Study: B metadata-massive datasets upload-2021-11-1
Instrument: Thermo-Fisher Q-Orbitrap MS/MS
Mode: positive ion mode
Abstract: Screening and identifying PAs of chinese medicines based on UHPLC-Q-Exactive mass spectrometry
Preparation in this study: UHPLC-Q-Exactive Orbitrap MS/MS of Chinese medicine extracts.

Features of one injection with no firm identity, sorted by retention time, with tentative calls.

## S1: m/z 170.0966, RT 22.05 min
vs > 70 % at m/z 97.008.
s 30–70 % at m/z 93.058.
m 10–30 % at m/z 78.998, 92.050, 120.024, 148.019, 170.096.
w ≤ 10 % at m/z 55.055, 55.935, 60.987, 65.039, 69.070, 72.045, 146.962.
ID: The ion is C12H12N+.

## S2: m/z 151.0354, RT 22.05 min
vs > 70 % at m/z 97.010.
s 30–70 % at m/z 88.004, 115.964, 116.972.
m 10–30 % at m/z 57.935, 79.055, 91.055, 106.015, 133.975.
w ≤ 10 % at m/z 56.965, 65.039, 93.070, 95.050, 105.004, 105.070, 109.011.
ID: Neutral losses: CH3NO to 106.015. Small ions: 95.050 C6H7O+, 79.055 C6H7+, 65.039 C5H5+.

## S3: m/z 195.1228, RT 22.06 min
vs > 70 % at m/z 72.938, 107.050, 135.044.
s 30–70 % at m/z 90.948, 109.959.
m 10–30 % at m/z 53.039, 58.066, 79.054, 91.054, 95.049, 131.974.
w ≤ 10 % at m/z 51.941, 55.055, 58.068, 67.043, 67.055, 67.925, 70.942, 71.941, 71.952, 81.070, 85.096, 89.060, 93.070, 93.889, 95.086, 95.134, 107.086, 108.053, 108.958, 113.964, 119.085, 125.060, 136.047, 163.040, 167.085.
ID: Ion formula probably C8H19O5+. Much of the strong signal is not assigned to this ion.

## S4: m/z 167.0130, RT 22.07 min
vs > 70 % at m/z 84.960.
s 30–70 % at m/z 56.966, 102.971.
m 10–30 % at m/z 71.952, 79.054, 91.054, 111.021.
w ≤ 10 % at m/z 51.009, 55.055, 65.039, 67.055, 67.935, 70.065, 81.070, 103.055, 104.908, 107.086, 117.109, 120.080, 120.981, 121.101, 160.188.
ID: Probably not a sample metabolite as such: calcium adduct ion, CaC5H7N2O2+. Estimated probability 0.75.

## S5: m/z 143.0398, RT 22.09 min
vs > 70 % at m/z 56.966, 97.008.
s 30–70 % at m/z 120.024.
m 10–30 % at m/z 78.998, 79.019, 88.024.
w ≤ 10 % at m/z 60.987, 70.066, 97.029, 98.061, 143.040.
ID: Small ions: 98.061 C5H8NO+.

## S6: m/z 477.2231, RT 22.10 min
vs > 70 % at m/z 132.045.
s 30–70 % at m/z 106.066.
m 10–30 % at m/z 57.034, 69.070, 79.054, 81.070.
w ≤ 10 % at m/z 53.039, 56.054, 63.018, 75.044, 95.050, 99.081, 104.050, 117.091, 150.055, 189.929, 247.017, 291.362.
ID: Tentative formulas, best first: C24H33N2O8+, score 0.68. Under C24H33N2O8+: main product ions: 150.055 C8H8NO2+, 132.045 C8H6NO+, 117.091 C6H13O2+, 106.066 C7H8N+, 104.050 C7H6N+, 99.081 C6H11O+, 95.050 C6H7O+, 81.070 C6H9+, 79.054 C6H7+, 75.044 C3H7O2+, 69.070 C5H9+, 57.034 C3H5O+, 53.039 C4H5+.

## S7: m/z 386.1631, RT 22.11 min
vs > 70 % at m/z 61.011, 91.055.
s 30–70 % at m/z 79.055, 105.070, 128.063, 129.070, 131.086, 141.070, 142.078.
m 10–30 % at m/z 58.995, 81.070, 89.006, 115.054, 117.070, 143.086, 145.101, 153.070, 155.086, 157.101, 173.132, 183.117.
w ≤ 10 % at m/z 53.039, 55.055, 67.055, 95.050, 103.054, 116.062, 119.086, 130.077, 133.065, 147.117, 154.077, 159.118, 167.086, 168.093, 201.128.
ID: Ion formula probably C18H28NO6S+. This ion alone may not settle the call. Estimated probability 0.75.
Annotated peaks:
- 53.039 C4H5+
- 55.055 C4H7+
- 58.995 C2H3S+
- 61.011 C2H5S+
- 67.055 C5H7+
- 79.055 C6H7+
- 81.070 C6H9+
- 89.006 C3H5OS+
- 91.055 C7H7+
- 95.050 C6H7O+
- 103.054 C8H7+
- 105.070 C8H9+
- 115.054 C9H7+
- 117.070 C9H9+
- 119.086 C9H11+
- 128.063 C10H8+•
- 129.070 C10H9+
- 131.086 C10H11+
- 141.070 C11H9+
- 142.078 C11H10+•
- 143.086 C11H11+
- 145.101 C11H13+
- 147.117 C11H15+
- 153.070 C12H9+
- 155.086 C12H11+
- 157.101 C12H13+
- 159.118 C12H15+
- 167.086 C13H11+
- 173.132 C13H17+
- 183.117 C14H15+
- 201.128 C14H17O+

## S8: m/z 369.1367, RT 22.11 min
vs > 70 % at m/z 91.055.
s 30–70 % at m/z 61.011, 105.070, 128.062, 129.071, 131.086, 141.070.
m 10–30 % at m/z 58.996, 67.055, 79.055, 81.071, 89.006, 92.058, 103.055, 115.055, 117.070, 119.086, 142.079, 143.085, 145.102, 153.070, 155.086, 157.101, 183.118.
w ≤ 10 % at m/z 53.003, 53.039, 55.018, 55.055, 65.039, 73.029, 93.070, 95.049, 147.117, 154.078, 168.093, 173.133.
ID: Likely formula C18H24O6S ([M+H]+, ion C18H25O6S+). Estimated probability 0.78.
Annotated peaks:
- 53.003 C3HO+
- 53.039 C4H5+
- 55.018 C3H3O+
- 55.055 C4H7+
- 58.996 C2H3S+
- 61.011 C2H5S+
- 65.039 C5H5+
- 67.055 C5H7+
- 73.029 C3H5O2+
- 79.055 C6H7+
- 81.071 C6H9+
- 89.006 C3H5OS+
- 91.055 C7H7+
- 93.070 C7H9+
- 95.049 C6H7O+
- 103.055 C8H7+
- 105.070 C8H9+
- 115.055 C9H7+
- 117.070 C9H9+
- 119.086 C9H11+
- 128.062 C10H8+•
- 129.071 C10H9+
- 131.086 C10H11+
- 141.070 C11H9+
- 142.079 C11H10+•
- 143.085 C11H11+
- 145.102 C11H13+
- 147.117 C11H15+
- 153.070 C12H9+
- 155.086 C12H11+
- 157.101 C12H13+
- 173.133 C13H17+
- 183.118 C14H15+

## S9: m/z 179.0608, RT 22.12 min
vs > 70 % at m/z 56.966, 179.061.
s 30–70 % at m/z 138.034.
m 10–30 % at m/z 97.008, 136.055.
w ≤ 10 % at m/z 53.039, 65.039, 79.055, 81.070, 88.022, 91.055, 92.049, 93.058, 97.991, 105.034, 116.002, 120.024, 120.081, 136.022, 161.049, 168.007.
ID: Neutral losses: HNCO to 136.055. Small ions: 91.055 C7H7+.

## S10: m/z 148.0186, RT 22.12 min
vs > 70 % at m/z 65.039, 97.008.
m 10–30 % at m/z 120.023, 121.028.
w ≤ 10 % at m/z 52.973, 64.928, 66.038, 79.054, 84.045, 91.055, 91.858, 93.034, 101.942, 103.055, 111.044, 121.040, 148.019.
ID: Ion formula probably C11H2N+. Possibly formed in the source. Much of the strong signal is not assigned to this ion.

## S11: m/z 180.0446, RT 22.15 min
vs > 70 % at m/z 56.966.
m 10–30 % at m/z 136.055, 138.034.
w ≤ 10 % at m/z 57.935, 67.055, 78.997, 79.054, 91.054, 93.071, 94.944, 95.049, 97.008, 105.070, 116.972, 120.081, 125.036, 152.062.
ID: Neutral losses: C2H2O to 138.034, CO2 to 136.055.

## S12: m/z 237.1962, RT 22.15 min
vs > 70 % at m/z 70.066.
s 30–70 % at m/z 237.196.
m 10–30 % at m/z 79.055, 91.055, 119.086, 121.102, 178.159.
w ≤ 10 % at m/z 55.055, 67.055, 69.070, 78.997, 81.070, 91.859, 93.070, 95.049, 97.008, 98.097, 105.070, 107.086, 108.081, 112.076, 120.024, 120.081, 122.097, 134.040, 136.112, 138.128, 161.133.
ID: Likely formula C14H24N2O ([M+H]+, ion C14H25N2O+). Estimated probability 0.75.
Annotated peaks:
- 55.055 C4H7+
- 67.055 C5H7+
- 70.066 C4H8N+
- 79.055 C6H7+
- 81.070 C6H9+
- 91.055 C7H7+
- 93.070 C7H9+
- 95.049 C6H7O+
- 98.097 C6H12N+
- 105.070 C8H9+
- 108.081 C7H10N+
- 119.086 C9H11+
- 120.081 C8H10N+
- 121.102 C9H13+
- 136.112 C9H14N+
- 138.128 C9H16N+ loss of C5H9NO
- 161.133 C12H17+ loss of C2H8N2O
- 178.159 C12H20N+ loss of C2H5NO
- 237.196 C14H25N2O+ precursor

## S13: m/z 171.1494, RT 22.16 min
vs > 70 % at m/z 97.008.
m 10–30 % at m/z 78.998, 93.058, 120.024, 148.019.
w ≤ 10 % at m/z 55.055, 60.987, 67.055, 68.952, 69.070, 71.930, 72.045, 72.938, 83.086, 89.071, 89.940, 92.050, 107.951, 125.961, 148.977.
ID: Ion formula probably C9H19N2O+. The call may need more than this one scan. Much of the strong signal is not assigned to this ion.

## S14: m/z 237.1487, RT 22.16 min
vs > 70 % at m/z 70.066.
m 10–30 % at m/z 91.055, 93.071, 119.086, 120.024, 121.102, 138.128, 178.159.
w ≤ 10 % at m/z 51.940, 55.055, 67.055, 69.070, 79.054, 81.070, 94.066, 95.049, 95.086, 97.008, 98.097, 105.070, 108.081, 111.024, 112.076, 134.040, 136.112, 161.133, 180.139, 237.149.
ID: Small ions: 161.133 C12H17+, 121.102 C9H13+, 119.086 C9H11+, 105.070 C8H9+, 93.071 C7H9+, 91.055 C7H7+, 81.070 C6H9+, 79.054 C6H7+.

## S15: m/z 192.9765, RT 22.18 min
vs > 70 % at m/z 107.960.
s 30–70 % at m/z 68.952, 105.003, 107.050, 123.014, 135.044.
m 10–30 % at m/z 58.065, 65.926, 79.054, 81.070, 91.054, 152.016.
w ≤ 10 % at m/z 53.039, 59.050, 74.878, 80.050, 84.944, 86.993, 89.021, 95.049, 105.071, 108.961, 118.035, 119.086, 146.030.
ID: No confident match or formula.
